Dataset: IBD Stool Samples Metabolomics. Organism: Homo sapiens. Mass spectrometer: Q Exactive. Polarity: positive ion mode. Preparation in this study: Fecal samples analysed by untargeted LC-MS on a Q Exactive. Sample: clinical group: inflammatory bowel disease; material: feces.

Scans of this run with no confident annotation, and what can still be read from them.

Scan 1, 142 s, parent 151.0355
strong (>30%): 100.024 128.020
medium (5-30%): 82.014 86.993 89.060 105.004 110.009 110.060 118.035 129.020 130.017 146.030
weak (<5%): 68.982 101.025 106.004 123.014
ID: Probably not a sample metabolite as such: magnesium adduct ion, MgC5H7N2O2+. Estimated probability 0.79.

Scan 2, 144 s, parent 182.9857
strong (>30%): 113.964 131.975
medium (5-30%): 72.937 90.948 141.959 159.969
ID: Reads as inorganic or metal-containing ion. Estimated probability 0.80.

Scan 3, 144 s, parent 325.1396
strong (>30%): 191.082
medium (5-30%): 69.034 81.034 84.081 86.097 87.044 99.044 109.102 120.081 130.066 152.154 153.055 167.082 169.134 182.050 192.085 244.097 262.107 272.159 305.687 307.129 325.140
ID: [M+H]+ of C15H20N2O6; a weak lead is Quinoxalinedione + 2Methyl +, Cc1cc2[nH]c(=O)c(=O)n(CC(O)C(O)C(O)CO)c2cc1C or something close to it. Estimated probability 0.56.
Structure candidates for C15H20N2O6 [M+H]+, most likely first: Quinoxalinedione + 2Methyl +, Cc1cc2[nH]c(=O)c(=O)n(CC(O)C(O)C(O)CO)c2cc1C (0.38); Cc1cc2[nH]c(=O)c(=O)n(C(O)C(O)C(O)CCO)c2cc1C (in silico) (0.06); none of these (0.56)
Peak formulas, by exact mass: 325.140 precursor; 307.129 C15H19N2O5+ loss of H2O; 262.107 C14H16NO4+ loss of CH5NO2; 244.097 C14H14NO3+ loss of CH7NO3; 191.082 C10H11N2O2+ loss of C5H10O4; 169.134 C9H17N2O+ loss of C6H4O5; 167.082 C8H11N2O2+ loss of C7H10O4; 153.055 C8H9O3+ loss of C7H12N2O3; 130.066 C9H8N+ loss of C6H13NO6; 120.081 C8H10N+; 109.102 C8H13+; 99.044 C5H7O2+; 87.044 C4H7O2+; 86.097 C5H12N+; 84.081 C5H10N+; 81.034 C5H5O+; 69.034 C4H5O+

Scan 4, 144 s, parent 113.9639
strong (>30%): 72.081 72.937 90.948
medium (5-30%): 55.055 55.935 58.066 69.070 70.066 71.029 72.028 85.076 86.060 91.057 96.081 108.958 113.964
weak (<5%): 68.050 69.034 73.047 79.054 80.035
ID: Unassigned.

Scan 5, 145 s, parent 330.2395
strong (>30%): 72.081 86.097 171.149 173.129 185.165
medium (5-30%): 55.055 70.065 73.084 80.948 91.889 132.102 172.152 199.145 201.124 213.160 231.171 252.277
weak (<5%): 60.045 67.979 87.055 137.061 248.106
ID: Likely formula C16H31N3O4 ([M+H]+, ion C16H32N3O4+). Estimated probability 0.94.
Structure candidates for C16H31N3O4 [M+H]+, most likely first: Val-Val-Leu, CC(C)CC(NC(=O)C(NC(=O)C(N)C(C)C)C(C)C)C(=O)O (0.29); Val-Val-Ile, CCC(C)C(NC(=O)C(NC(=O)C(N)C(C)C)C(C)C)C(=O)O (0.18); none of these (0.53)
Peak formulas, by exact mass: 231.171 C11H23N2O3+ loss of C5H9NO; 213.160 C11H21N2O2+ loss of C5H11NO2; 201.124 C9H17N2O3+ loss of C7H15NO; 199.145 C10H19N2O2+ loss of C6H13NO2; 185.165 C10H21N2O+ loss of C6H11NO3; 173.129 C8H17N2O2+ loss of C8H15NO2; 171.149 C9H19N2O+ loss of C7H13NO3; 132.102 C6H14NO2+ loss of C10H18N2O2; 87.055 C3H7N2O+; 86.097 C5H12N+; 72.081 C4H10N+; 70.065 C4H8N+; 55.055 C4H7+

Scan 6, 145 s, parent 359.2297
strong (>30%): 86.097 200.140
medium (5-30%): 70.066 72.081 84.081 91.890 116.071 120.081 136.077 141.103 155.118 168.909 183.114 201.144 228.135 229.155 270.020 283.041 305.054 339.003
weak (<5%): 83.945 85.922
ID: [M+H]+ of C16H30N4O5; a weak lead is Asn-Leu-Ile, CCC(C)C(NC(=O)C(CC(C)C)NC(=O)C(N)CC(N)=O)C(=O)O or something close to it. Likely class: Polypeptides. Estimated probability 0.51.
Peak formulas, by exact mass: 229.155 C11H21N2O3+ loss of C5H10N2O2; 228.135 C10H18N3O3+ loss of C6H13NO2; 200.140 C9H18N3O2+ loss of C7H13NO3; 183.114 C9H15N2O2+ loss of C7H16N2O3; 155.118 C8H15N2O+; 141.103 C7H13N2O+; 136.077 C8H10NO+; 120.081 C8H10N+; 116.071 C5H10NO2+; 86.097 C5H12N+; 84.081 C5H10N+; 72.081 C4H10N+; 70.066 C4H8N+

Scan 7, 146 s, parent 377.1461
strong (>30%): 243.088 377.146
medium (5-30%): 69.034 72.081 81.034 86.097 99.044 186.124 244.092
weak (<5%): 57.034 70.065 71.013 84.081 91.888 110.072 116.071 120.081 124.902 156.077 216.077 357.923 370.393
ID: Likely Riboflavin, Cc1cc2nc3c(=O)[nH]c(=O)nc-3n(CC(O)C(O)C(O)CO)c2cc1C (C17H20N4O6, [M+H]+). Likely class: Pteridines and derivatives. Estimated probability 0.81.
Structure candidates for C17H20N4O6 [M+H]+, most likely first: Riboflavin, Cc1cc2nc3c(=O)[nH]c(=O)nc-3n(CC(O)C(O)C(O)CO)c2cc1C (0.81); none of these (0.19)
Peak formulas, by exact mass: 377.146 precursor; 243.088 C12H11N4O2+ loss of C5H10O4; 216.077 C11H10N3O2+ loss of C6H11NO4; 186.124 C8H16N3O2+ loss of C9H5NO4; 156.077 C6H10N3O2+; 120.081 C8H10N+; 116.071 C5H10NO2+; 110.072 C5H8N3+; 99.044 C5H7O2+; 86.097 C5H12N+; 84.081 C5H10N+; 81.034 C5H5O+; 72.081 C4H10N+; 70.065 C4H8N+; 69.034 C4H5O+; 57.034 C3H5O+

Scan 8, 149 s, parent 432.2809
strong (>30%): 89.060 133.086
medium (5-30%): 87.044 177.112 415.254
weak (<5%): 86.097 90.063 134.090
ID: Likely Nonaethylene glycol, OCCOCCOCCOCCOCCOCCOCCOCCOCCO (C18H38O10, [M+NH4]+). Likely class: Organooxygen compounds. Estimated probability 0.87.
Structure candidates for C18H38O10 [M+NH4]+, most likely first: Nonaethylene glycol, OCCOCCOCCOCCOCCOCCOCCOCCOCCO (0.87); none of these (0.13)
Peak formulas, by exact mass: 415.254 C18H39O10+ loss of NH3; 177.112 C8H17O4+; 133.086 C6H13O3+; 89.060 C4H9O2+; 87.044 C4H7O2+

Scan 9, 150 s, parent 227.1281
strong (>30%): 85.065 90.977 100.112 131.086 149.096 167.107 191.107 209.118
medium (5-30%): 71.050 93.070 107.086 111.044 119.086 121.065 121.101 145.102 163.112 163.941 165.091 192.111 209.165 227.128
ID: Likely 12-hydroxyjasmonic acid, O=C(O)CC1CCC(=O)C1CC=CCCO (C12H18O4, [M+H]+). Likely class: Fatty Acyls. Estimated probability 0.85.
Structure candidates for C12H18O4 [M+H]+, most likely first: 12-hydroxyjasmonic acid, O=C(O)CC1CCC(=O)C1CC=CCCO (0.85); 5-[2-(5-acetyloxolan-2-yl)ethyl]oxolan-2-one, CC(=O)C1CCC(CCC2CCC(=O)O2)O1 (0.03); none of these (0.12)
Peak formulas, by exact mass: 227.128 precursor; 209.118 C12H17O3+ loss of H2O; 191.107 C12H15O2+ loss of 2 H2O; 167.107 C10H15O2+ loss of C2H4O2; 165.091 C10H13O2+ loss of C2H6O2; 163.112 C11H15O+ loss of CH2O2 + H2O; 149.096 C10H13O+ loss of C2H6O3; 145.102 C11H13+ loss of CH6O4; 131.086 C10H11+ loss of C2H8O4; 121.101 C9H13+ loss of C3H6O4; 121.065 C8H9O+ loss of C4H10O3; 119.086 C9H11+ loss of C3H8O4; 111.044 C6H7O2+ loss of C6H12O2; 107.086 C8H11+ loss of C4H8O4; 93.070 C7H9+ loss of C5H10O4; 85.065 C5H9O+ loss of C7H10O3; 71.050 C4H7O+ loss of C8H12O3

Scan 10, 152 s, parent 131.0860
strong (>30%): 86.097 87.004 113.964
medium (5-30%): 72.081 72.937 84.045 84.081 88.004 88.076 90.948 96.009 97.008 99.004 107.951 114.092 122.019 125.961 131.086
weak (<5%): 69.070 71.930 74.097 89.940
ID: Unassigned.

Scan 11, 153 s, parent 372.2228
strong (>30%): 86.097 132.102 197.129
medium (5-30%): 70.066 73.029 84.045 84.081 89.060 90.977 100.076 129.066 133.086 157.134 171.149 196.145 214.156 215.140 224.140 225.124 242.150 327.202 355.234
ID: Ion formula C15H34NO9+; adduct and structure open. Likely class: Carboxylic acids and derivatives. This scan alone may not settle the call. Estimated probability 0.97.
Peak formulas, by exact mass: 327.202 C14H31O8+ loss of CH3NO; 133.086 C6H13O3+; 89.060 C4H9O2+; 73.029 C3H5O2+

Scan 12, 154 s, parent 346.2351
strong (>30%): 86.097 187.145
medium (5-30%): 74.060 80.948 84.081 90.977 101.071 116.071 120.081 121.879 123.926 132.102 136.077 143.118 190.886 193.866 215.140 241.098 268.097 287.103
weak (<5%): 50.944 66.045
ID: [M+H]+ of C16H31N3O5; a weak lead is Thr-Ile-Leu, CCC(C)C(NC(=O)C(N)C(C)O)C(=O)NC(CC(C)C)C(=O)O or something close to it. Likely class: Polypeptides. Estimated probability 0.51.
Structure candidates for C16H31N3O5 [M+H]+, most likely first: Thr-Ile-Leu, CCC(C)C(NC(=O)C(N)C(C)O)C(=O)NC(CC(C)C)C(=O)O (0.08); Thr-Ile-Ile, CCC(C)C(NC(=O)C(NC(=O)C(N)C(C)O)C(C)CC)C(=O)O (0.05); Thr-Leu-Leu, CC(C)CC(NC(=O)C(CC(C)C)NC(=O)C(N)C(C)O)C(=O)O (0.05); Thr-Leu-Ile, CCC(C)C(NC(=O)C(CC(C)C)NC(=O)C(N)C(C)O)C(=O)O (0.04); none of these (0.78)
Peak formulas, by exact mass: 215.140 C10H19N2O3+ loss of C6H13NO2; 187.145 C9H19N2O2+ loss of C7H13NO3; 143.118 C7H15N2O+; 136.077 C8H10NO+; 132.102 C6H14NO2+; 120.081 C8H10N+; 116.071 C5H10NO2+; 101.071 C4H9N2O+; 86.097 C5H12N+; 84.081 C5H10N+; 74.060 C3H8NO+

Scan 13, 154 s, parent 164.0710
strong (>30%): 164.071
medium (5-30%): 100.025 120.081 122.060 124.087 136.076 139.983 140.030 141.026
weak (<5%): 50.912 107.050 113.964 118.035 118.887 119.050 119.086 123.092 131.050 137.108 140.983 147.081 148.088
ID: Likely formula C9H9NO2 ([M+H]+, ion C9H10NO2+).

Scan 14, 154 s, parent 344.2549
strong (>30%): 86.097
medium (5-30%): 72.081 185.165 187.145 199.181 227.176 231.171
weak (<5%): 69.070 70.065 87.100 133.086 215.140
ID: [M+H]+ of C17H33N3O4; a weak lead is Leu-Ile-Val, CCC(C)C(NC(=O)C(N)CC(C)C)C(=O)NC(C(=O)O)C(C)C or something close to it. Estimated probability 0.51.
Structure candidates for C17H33N3O4 [M+H]+, most likely first: Leu-Leu-Val, CC(C)CC(N)C(=O)NC(CC(C)C)C(=O)NC(C(=O)O)C(C)C (0.05); Ile-Leu-Val, CCC(C)C(N)C(=O)NC(CC(C)C)C(=O)NC(C(=O)O)C(C)C (0.03); Leu-Ile-Val, CCC(C)C(NC(=O)C(N)CC(C)C)C(=O)NC(C(=O)O)C(C)C (0.03); none of these (0.89)
Peak formulas, by exact mass: 231.171 C11H23N2O3+ loss of C6H11NO; 227.176 C12H23N2O2+ loss of C5H11NO2; 199.181 C11H23N2O+ loss of C6H11NO3; 187.145 C9H19N2O2+ loss of C8H15NO2; 185.165 C10H21N2O+ loss of C7H13NO3; 86.097 C5H12N+; 72.081 C4H10N+; 70.065 C4H8N+

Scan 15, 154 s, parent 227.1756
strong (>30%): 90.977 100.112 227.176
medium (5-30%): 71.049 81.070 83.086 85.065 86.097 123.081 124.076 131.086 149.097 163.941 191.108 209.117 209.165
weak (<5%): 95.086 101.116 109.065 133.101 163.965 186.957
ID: Ion formula probably C12H23N2O2+. Estimated probability 0.81.
Structure candidates for C12H22N2O2 [M+H]+, most likely first: 1,8-diazacyclotetradecane-2,7-dione, O=C1CCCCC(=O)NCCCCCCN1 (0.23); none of these (0.77)
Peak formulas, by exact mass: 227.176 precursor; 209.165 C12H21N2O+ loss of H2O; 149.097 C10H13O+ loss of C2H10N2O; 133.101 C10H13+ loss of C2H10N2O2; 131.086 C10H11+ loss of C2H12N2O2; 124.076 C7H10NO+ loss of C5H13NO; 123.081 C8H11O+ loss of C4H12N2O; 109.065 C7H9O+ loss of C5H14N2O; 100.112 C6H14N+ loss of C6H9NO2; 95.086 C7H11+ loss of C5H12N2O2; 86.097 C5H12N+ loss of C7H11NO2; 85.065 C5H9O+ loss of C7H14N2O; 83.086 C6H11+ loss of C6H12N2O2; 81.070 C6H9+ loss of C6H14N2O2; 71.049 C4H7O+ loss of C8H16N2O

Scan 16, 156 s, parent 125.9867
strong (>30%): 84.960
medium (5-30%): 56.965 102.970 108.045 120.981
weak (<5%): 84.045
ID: Probably not a sample metabolite as such: calcium adduct ion, CaC3H4NO2+. Estimated probability 0.65.

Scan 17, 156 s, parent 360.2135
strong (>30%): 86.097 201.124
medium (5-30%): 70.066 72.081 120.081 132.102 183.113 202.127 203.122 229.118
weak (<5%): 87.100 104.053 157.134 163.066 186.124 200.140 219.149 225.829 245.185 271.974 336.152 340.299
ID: [M+H]+ of C16H29N3O6; a weak lead is Asp-Ile-Leu, CCC(C)C(NC(=O)C(N)CC(=O)O)C(=O)NC(CC(C)C)C(=O)O or something close to it. Likely class: Polypeptides. Estimated probability 0.50.
Peak formulas, by exact mass: 229.118 C10H17N2O4+ loss of C6H13NO2; 201.124 C9H17N2O3+ loss of C7H13NO3; 200.140 C9H18N3O2+ loss of C7H12O4; 186.124 C8H16N3O2+ loss of C8H14O4; 183.113 C9H15N2O2+ loss of C7H15NO4; 157.134 C8H17N2O+; 132.102 C6H14NO2+; 120.081 C8H10N+; 86.097 C5H12N+; 72.081 C4H10N+; 70.066 C4H8N+

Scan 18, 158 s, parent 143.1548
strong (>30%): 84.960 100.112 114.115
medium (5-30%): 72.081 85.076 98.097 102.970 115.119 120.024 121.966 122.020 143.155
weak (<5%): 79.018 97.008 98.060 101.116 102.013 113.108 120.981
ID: Likely formula C8H18N2 ([M+H]+, ion C8H19N2+). Estimated probability 0.74.
Peak formulas, by exact mass: 143.155 precursor; 100.112 C6H14N+ loss of C2H5N; 98.097 C6H12N+ loss of C2H7N; 85.076 C4H9N2+ loss of C4H10; 72.081 C4H10N+ loss of C4H9N

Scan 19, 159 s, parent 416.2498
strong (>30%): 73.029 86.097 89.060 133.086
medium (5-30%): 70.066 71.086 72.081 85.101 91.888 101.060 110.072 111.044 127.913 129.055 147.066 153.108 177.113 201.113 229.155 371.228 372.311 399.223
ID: Ion formula probably C17H38NO10+. Estimated probability 0.68.
Peak formulas, by exact mass: 399.223 C17H35O10+ loss of NH3; 371.228 C16H35O9+ loss of CH3NO; 201.113 C10H17O4+; 177.113 C8H17O4+; 147.066 C6H11O4+; 133.086 C6H13O3+; 129.055 C6H9O3+; 111.044 C6H7O2+; 101.060 C5H9O2+; 89.060 C4H9O2+; 85.101 C6H13+; 73.029 C3H5O2+; 71.086 C5H11+

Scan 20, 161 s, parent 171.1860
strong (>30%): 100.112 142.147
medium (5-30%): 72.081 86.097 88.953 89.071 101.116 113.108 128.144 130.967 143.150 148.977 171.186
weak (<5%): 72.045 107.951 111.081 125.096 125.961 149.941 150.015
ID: Likely formula C10H22N2 ([M+H]+, ion C10H23N2+). Estimated probability 0.89.
Structure candidates for C10H22N2 [M+H]+, most likely first: N,N,N',N'-tetraethylethene-1,2-diamine, CCN(C=CN(CC)CC)CC (0.17); none of these (0.83)
Peak formulas, by exact mass: 171.186 precursor; 128.144 C8H18N+ loss of C2H5N; 113.108 C6H13N2+ loss of C4H10; 100.112 C6H14N+ loss of C4H9N; 86.097 C5H12N+ loss of C5H11N; 72.081 C4H10N+ loss of C6H13N

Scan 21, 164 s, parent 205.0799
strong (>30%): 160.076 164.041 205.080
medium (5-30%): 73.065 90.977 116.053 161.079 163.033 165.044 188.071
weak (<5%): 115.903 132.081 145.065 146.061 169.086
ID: Ion formula probably C11H13N2S+.

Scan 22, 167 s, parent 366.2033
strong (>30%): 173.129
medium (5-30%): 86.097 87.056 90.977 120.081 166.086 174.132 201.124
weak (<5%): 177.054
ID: [M+H]+ of C18H27N3O5; a weak lead is Ser-Leu-Phe, CC(C)CC(NC(=O)C(N)CO)C(=O)NC(Cc1ccccc1)C(=O)O or something close to it. Estimated probability 0.53.
Structure candidates for C18H27N3O5 [M+H]+, most likely first: Ser-Leu-Phe, CC(C)CC(NC(=O)C(N)CO)C(=O)NC(Cc1ccccc1)C(=O)O (0.26); Ser-Ile-Phe, CCC(C)C(NC(=O)C(N)CO)C(=O)NC(Cc1ccccc1)C(=O)O (0.07); none of these (0.67)
Peak formulas, by exact mass: 201.124 C9H17N2O3+ loss of C9H11NO2; 173.129 C8H17N2O2+ loss of C10H11NO3; 166.086 C9H12NO2+; 120.081 C8H10N+; 87.056 C3H7N2O+; 86.097 C5H12N+
